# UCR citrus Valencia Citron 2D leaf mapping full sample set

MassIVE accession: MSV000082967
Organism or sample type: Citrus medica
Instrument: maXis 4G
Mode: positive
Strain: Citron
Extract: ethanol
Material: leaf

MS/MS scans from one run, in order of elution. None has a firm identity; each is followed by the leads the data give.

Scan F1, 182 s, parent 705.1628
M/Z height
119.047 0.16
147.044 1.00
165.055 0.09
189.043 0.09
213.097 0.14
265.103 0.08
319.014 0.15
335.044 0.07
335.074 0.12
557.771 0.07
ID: Ion formula probably C30H34NaO18+. Another ion of the same compound would help confirm this.
Fragment ions: 213.097 C7H17O7+; 165.055 C9H9O3+; 147.044 C9H7O2+; 119.047 C6H8NaO+

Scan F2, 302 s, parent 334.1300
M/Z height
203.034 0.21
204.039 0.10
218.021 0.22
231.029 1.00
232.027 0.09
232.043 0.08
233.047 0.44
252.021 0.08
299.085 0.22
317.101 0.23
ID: Ion formula probably C17H20NO6+. Another ion of the same compound would help confirm this.
Fragment ions: 317.101 C17H17O6+; 231.029 C12H7O5+; 203.034 C11H7O4+

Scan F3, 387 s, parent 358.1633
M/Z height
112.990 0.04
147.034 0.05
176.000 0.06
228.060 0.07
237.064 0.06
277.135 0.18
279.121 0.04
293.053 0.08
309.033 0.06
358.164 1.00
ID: No annotation.

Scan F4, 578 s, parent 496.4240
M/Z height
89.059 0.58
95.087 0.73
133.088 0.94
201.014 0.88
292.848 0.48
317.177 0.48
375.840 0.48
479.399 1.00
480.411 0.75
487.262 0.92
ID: Ion formula probably C26H58NO7+. This scan alone may not settle the call. Some main peaks are unassigned, so the spectrum may be mixed.

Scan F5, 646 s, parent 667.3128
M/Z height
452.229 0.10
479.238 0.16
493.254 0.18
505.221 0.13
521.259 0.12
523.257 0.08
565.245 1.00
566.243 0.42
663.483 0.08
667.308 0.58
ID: Unassigned.

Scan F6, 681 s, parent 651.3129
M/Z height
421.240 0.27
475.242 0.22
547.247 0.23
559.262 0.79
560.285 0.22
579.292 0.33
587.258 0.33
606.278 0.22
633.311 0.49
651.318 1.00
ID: Ion formula probably C38H43N4O6+. This scan alone may not settle the call.
Fragment ions: 651.318 precursor; 579.292 C35H39N4O4+; 559.262 C36H35N2O4+
